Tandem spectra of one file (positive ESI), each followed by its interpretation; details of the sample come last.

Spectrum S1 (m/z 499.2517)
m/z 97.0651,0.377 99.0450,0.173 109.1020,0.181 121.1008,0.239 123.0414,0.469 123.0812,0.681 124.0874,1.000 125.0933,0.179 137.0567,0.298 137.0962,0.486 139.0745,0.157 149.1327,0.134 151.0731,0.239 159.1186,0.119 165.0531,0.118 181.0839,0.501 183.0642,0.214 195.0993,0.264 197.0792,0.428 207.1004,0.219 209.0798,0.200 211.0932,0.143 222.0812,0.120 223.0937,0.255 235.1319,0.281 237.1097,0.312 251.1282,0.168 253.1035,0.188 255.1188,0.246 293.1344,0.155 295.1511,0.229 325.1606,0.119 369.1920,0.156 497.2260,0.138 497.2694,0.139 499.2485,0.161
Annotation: Tentative composition C23H40NaO10+. RT 693 s.
Annotated peaks: 97.0651 = C6H9O+ | 99.0450 = C5H7O2+ | 109.1020 = C8H13+ | 137.0962 = C9H13O+ | 149.1327 = C11H17+ | 151.0731 = C7H12NaO2+ | 211.0932 = C9H16NaO4+ | 223.0937 = C10H16NaO4+ | 251.1282 = C14H19O4+ | 293.1344 = C14H22NaO5+ | 325.1606 = C15H26NaO6+ | 499.2485 = C23H40NaO10+ precursor

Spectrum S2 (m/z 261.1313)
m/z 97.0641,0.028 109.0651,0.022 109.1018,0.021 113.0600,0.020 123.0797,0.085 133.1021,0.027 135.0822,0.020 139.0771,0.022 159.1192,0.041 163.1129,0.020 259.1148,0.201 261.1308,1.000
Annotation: Ranked ion formulas (unconfirmed): C16H21OS+ 0.58; C12H21O6+ 0.16. If C16H21OS+: fragment formulas: 163.1129 C11H15O+, 135.0822 C6H15OS+, 133.1021 C10H13+, 109.1018 C8H13+, 109.0651 C7H9O+, 97.0641 C6H9O+. RT 686 s.

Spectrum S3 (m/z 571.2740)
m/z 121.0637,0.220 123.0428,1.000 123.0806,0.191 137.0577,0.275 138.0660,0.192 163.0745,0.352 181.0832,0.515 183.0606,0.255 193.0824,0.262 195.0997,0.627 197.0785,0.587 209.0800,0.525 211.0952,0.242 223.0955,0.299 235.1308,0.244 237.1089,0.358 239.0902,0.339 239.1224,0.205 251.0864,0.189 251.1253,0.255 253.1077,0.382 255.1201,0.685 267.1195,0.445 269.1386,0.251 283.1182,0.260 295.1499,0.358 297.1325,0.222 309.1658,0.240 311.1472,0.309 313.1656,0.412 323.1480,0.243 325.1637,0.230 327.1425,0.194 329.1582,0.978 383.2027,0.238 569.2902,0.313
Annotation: Ranked ion formulas (unconfirmed): C26H44NaO12+ 0.10. RT 726 s.

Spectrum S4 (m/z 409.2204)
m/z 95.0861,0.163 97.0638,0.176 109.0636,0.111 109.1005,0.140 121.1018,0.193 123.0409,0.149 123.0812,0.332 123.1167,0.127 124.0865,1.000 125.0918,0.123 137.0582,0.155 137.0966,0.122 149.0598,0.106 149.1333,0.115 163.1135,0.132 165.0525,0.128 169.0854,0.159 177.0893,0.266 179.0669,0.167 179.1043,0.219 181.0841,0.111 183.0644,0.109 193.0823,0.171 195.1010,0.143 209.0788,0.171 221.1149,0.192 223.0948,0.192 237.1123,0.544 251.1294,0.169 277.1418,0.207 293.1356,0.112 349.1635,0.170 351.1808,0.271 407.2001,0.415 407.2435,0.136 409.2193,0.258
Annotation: Tentative composition C20H34NaO7+. This spectrum alone may not be enough to confirm it. RT 678 s.
Annotated peaks: 95.0861 = C7H11+ | 109.1005 = C8H13+ | 123.1167 = C9H15+ | 137.0966 = C9H13O+ | 149.0598 = C9H9O2+ | 149.1333 = C11H17+ | 165.0525 = C7H10NaO3+ | 169.0854 = C9H13O3+ | 179.1043 = C9H16NaO2+ | 251.1294 = C14H19O4+ | 277.1418 = C14H22NaO4+ | 293.1356 = C14H22NaO5+ | 349.1635 = C17H26NaO6+ loss of C3H8O | 409.2193 = C20H34NaO7+ precursor

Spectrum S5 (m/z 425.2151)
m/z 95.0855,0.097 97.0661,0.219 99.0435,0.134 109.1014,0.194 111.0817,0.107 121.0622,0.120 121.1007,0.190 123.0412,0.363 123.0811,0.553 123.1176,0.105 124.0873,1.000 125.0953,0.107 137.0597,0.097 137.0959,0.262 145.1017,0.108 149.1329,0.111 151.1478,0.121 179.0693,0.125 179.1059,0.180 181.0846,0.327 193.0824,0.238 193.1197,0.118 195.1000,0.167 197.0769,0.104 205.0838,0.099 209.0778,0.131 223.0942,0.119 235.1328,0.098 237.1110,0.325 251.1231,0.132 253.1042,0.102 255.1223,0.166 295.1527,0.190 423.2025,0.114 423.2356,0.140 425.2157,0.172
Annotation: Tentative composition C20H34NaO8+. This spectrum alone may not be enough to confirm it. RT 688 s.
Annotated peaks: 95.0855 = C7H11+ | 97.0661 = C6H9O+ | 99.0435 = C5H7O2+ | 109.1014 = C8H13+ | 111.0817 = C7H11O+ | 121.0622 = C6H10NaO+ | 123.1176 = C9H15+ | 137.0959 = C9H13O+ | 145.1017 = C11H13+ | 149.1329 = C11H17+ | 151.1478 = C11H19+ | 193.1197 = C10H18NaO2+ | 235.1328 = C14H19O3+ | 251.1231 = C12H20NaO4+ | 425.2157 = C20H34NaO8+ precursor

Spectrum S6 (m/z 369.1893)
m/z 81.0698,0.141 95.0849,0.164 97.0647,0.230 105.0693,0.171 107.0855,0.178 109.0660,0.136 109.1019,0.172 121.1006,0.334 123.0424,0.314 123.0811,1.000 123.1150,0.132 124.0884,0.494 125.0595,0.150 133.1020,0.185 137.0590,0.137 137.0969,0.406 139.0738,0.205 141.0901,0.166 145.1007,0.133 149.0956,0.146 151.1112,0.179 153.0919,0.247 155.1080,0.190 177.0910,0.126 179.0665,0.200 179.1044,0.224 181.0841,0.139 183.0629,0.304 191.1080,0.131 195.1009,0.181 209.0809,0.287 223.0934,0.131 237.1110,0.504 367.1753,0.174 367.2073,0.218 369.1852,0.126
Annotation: Ion C17H30NaO7+, likely [M+Na]+ of C17H30O7; structure open. This scan alone may not settle the call. RT 678 s.
Annotated peaks: 81.0698 = C6H9+ | 95.0849 = C7H11+ | 97.0647 = C6H9O+ | 105.0693 = C8H9+ | 107.0855 = C8H11+ | 109.0660 = C7H9O+ | 109.1019 = C8H13+ | 125.0595 = C7H9O2+ | 133.1020 = C10H13+ | 137.0969 = C9H13O+ | 145.1007 = C11H13+ | 149.0956 = C10H13O+ | 151.1112 = C10H15O+ | 153.0919 = C9H13O2+ | 155.1080 = C9H15O2+ | 177.0910 = C11H13O2+ | 179.1044 = C9H16NaO2+ | 191.1080 = C12H15O2+ | 223.0934 = C10H16NaO4+ | 369.1852 = C17H30NaO7+ precursor

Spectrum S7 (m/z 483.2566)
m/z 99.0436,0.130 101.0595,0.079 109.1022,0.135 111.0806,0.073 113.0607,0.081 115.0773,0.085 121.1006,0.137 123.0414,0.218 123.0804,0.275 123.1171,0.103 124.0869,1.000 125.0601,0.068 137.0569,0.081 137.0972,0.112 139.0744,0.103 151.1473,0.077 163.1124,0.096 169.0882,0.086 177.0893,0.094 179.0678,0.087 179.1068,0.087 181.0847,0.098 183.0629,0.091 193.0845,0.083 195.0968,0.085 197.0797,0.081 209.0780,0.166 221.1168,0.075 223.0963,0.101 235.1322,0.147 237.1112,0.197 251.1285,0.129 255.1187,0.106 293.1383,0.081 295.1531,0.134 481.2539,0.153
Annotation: Ranked ion formulas (unconfirmed): C23H40NaO9+ 0.13. Fragments with one fitting formula: 137.0972 C9H13O+, 123.1171 C9H15+, 109.1022 C8H13+. RT 675 s.

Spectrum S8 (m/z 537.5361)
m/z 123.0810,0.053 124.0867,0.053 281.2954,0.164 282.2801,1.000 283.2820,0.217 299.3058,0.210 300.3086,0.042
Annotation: [M+H]+ of C34H68N2O2; a weak lead is N-[2-(hexadecanoylamino)ethyl]hexadecanamide, CCCCCCCCCCCCCCCC(=O)NCCNC(=O)CCCCCCCCCCCCCCC or something close to it. Class: Fatty Acyls. RT 702 s.
Annotated peaks: 281.2954 = C18H37N2+ | 282.2801 = C18H36NO+ | 299.3058 = C18H39N2O+
Structure candidates for C34H68N2O2 [M+H]+, most likely first: N-[2-(hexadecanoylamino)ethyl]hexadecanamide, CCCCCCCCCCCCCCCC(=O)NCCNC(=O)CCCCCCCCCCCCCCC, p=65% | not listed, p=35%

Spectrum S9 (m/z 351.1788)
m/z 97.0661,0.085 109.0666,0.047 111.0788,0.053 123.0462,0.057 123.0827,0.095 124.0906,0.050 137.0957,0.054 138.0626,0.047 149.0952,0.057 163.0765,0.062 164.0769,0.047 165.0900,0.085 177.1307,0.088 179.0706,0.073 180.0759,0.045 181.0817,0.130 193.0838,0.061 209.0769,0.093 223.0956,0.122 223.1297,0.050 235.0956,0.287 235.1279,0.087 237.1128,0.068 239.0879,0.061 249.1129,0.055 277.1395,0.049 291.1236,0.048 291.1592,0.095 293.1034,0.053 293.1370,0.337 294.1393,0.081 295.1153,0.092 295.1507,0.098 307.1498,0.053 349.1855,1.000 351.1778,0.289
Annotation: Tentative composition C17H28NaO6+. This scan alone may not settle the call. RT 716 s.

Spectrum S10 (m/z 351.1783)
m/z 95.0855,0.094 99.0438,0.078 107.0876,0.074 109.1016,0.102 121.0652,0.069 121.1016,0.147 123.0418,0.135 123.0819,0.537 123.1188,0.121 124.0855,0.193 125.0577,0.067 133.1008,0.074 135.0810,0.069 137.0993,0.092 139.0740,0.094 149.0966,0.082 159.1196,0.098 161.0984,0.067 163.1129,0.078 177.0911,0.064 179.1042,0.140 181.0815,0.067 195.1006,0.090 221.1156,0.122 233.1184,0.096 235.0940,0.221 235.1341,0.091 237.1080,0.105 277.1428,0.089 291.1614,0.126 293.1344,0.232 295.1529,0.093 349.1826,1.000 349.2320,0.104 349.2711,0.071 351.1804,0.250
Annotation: Tentative composition C17H28NaO6+. This scan alone may not settle the call. RT 682 s.
Annotated peaks: 95.0855 = C7H11+ | 99.0438 = C5H7O2+ | 109.1016 = C8H13+ | 121.0652 = C8H9O+ | 125.0577 = C5H10NaO2+ | 133.1008 = C10H13+ | 135.0810 = C9H11O+ | 149.0966 = C10H13O+ | 163.1129 = C11H15O+ | 177.0911 = C11H13O2+ | 179.1042 = C9H16NaO2+ | 233.1184 = C14H17O3+ | 235.0940 = C11H16NaO4+ | 235.1341 = C14H19O3+ | 291.1614 = C17H23O4+ loss of H5NaO2 | 293.1344 = C14H22NaO5+ loss of C3H6O | 351.1804 = C17H28NaO6+ precursor

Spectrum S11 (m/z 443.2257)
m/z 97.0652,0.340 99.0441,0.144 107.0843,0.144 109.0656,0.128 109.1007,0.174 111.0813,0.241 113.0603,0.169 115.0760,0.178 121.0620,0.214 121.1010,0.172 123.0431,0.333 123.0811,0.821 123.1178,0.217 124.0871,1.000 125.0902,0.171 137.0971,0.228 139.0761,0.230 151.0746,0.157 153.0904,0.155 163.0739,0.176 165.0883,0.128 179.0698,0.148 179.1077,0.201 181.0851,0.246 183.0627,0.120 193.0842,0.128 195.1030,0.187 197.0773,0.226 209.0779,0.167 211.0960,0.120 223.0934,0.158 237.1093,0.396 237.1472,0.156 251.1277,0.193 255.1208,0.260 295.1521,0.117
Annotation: Ranked ion formulas (unconfirmed): C20H36NaO9+ 0.16. Fragments with one fitting formula: 123.1178 C9H15+. RT 684 s.

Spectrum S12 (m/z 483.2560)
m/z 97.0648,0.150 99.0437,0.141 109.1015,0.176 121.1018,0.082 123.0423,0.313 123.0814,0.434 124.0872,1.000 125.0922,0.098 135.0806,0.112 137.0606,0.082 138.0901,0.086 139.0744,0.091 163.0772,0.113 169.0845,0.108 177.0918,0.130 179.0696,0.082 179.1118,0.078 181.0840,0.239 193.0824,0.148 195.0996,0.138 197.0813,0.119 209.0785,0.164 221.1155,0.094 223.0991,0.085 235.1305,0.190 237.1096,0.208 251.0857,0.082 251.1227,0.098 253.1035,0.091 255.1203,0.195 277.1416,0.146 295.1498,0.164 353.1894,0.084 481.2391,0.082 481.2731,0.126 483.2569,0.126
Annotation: Fragments with one fitting formula: 109.1015 C8H13+. RT 706 s.

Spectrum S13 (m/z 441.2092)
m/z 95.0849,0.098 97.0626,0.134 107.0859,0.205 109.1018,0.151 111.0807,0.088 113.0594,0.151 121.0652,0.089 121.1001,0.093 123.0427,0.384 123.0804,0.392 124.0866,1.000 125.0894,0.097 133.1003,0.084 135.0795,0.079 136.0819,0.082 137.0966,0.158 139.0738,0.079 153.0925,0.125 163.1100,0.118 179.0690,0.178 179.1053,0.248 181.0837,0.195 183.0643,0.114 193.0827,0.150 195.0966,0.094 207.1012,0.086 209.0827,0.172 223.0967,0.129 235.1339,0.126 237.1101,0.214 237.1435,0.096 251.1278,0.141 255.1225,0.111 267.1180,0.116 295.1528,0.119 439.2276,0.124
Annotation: Tentative composition C22H33O9+. This spectrum alone may not be enough to confirm it. RT 693 s.
Annotated peaks: 95.0849 = C7H11+ | 107.0859 = C8H11+ | 109.1018 = C8H13+ | 111.0807 = C7H11O+ | 113.0594 = C6H9O2+ | 121.0652 = C8H9O+ | 133.1003 = C10H13+ | 135.0795 = C9H11O+ | 137.0966 = C9H13O+ | 139.0738 = C8H11O2+ | 153.0925 = C9H13O2+ | 163.1100 = C11H15O+ | 179.1053 = C11H15O2+ | 207.1012 = C12H15O3+ | 223.0967 = C12H15O4+ | 235.1339 = C14H19O3+ | 251.1278 = C14H19O4+ | 295.1528 = C16H23O5+

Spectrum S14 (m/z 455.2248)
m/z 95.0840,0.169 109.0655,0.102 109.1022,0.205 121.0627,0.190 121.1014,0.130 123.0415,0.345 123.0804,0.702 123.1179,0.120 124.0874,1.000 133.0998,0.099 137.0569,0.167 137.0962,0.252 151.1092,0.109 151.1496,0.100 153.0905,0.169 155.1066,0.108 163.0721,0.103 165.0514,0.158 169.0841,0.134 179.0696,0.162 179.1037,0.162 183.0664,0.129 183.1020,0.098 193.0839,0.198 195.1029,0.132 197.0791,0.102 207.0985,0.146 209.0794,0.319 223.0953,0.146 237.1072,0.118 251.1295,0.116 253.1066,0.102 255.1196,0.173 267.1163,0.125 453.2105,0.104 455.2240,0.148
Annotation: Tentative composition C21H36NaO9+. This spectrum alone may not be enough to confirm it. RT 699 s.
Annotated peaks: 109.0655 = C7H9O+ | 109.1022 = C8H13+ | 121.0627 = C6H10NaO+ | 123.1179 = C9H15+ | 137.0962 = C9H13O+ | 151.1092 = C8H16NaO+ | 151.1496 = C11H19+ | 153.0905 = C9H13O2+ | 155.1066 = C9H15O2+ | 163.0721 = C8H12NaO2+ | 165.0514 = C7H10NaO3+ | 179.1037 = C9H16NaO2+ | 183.1020 = C10H15O3+ | 207.0985 = C10H16NaO3+ | 251.1295 = C14H19O4+ | 455.2240 = C21H36NaO9+ precursor

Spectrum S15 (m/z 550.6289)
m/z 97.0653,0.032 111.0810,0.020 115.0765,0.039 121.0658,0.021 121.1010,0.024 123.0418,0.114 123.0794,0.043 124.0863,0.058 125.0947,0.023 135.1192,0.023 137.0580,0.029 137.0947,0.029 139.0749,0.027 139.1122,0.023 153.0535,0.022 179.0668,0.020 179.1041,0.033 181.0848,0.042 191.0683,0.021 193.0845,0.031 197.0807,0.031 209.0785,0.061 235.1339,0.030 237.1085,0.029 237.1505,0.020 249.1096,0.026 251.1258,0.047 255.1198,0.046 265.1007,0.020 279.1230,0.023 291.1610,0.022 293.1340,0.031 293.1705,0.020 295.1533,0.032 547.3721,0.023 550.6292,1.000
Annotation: Tentative composition C38H80N+. RT 709 s.

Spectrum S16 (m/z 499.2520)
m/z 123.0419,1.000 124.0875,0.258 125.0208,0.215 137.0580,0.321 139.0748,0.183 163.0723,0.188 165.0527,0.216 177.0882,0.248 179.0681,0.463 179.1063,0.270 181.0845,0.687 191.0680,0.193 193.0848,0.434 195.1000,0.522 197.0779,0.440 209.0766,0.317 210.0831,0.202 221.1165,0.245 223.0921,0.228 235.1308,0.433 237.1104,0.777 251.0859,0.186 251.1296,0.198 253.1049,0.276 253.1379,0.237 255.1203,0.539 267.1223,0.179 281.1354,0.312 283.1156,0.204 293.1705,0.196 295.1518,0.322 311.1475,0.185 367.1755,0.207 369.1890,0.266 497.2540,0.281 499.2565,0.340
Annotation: Ranked ion formulas (unconfirmed): C23H40NaO10+ 0.11. RT 725 s.

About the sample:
Source: Homo sapiens
Acquired on: maXis
Study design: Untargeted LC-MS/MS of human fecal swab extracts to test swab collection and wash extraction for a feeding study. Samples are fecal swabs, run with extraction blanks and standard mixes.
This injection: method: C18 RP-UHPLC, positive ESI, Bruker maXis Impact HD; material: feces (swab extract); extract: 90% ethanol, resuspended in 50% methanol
Study: feeding study
